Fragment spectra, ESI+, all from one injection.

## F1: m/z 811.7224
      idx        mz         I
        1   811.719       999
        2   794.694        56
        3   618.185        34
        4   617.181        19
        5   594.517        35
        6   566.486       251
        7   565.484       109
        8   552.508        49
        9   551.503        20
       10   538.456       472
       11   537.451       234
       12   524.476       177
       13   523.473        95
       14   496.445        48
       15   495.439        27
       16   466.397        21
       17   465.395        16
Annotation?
Best ion formula, uncertain: C49H96NO7+. The selected precursor is its M+1 isotope peak. Eluted at 9.1 min.

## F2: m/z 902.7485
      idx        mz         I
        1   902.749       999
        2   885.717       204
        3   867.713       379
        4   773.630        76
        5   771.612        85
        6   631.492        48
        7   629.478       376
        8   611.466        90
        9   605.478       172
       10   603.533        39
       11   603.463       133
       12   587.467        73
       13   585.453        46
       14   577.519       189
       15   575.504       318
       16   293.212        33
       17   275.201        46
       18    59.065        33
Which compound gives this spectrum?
Best ion formula, uncertain: C55H100NO8+. Eluted at 9.1 min.
Assigned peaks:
275.201: C18H27O2+
293.212: C18H29O3+
575.504: C37H67O4+
577.519: C37H69O4+
585.453: C37H61O5+
587.467: C37H63O5+
603.463: C37H63O6+
603.533: C39H71O4+
605.478: C37H65O6+
629.478: C39H65O6+
631.492: C39H67O6+
771.612: C48H83O7+
773.630: C48H85O7+
867.713: C55H95O7+ (H2O + NH3 lost)
885.717: C55H97O8+ (NH3 lost)
902.749: C55H100NO8+ (precursor)

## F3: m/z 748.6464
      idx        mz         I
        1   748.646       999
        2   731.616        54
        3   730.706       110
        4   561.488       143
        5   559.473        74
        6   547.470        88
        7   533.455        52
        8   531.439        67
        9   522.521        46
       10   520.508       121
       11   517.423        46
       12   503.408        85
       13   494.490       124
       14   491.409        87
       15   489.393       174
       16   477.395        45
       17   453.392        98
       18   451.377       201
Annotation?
Best ion formula, uncertain: C46H86NO6+. Likely class: Glycerolipids. (p = 0.87). Eluted at 9.1 min.
Assigned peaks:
451.377: C28H51O4+
453.392: C28H53O4+
477.395: C30H53O4+
489.393: C31H53O4+
491.409: C31H55O4+
494.490: C32H64NO2+
503.408: C32H55O4+
517.423: C33H57O4+
520.508: C34H66NO2+
531.439: C34H59O4+
533.455: C34H61O4+
547.470: C35H63O4+
559.473: C36H63O4+
561.488: C36H65O4+
731.616: C46H83O6+ (NH3 lost)
748.646: C46H86NO6+ (precursor)

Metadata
Organism or sample type: Homo sapiens
Sample metadata: method: QTOF positive mode; material: white subcutaneous adipose tissue
Study: Metabolomics Workbench ST000662 - GNPS - Lipidomics of hormone-sensitive lipase variants
Repository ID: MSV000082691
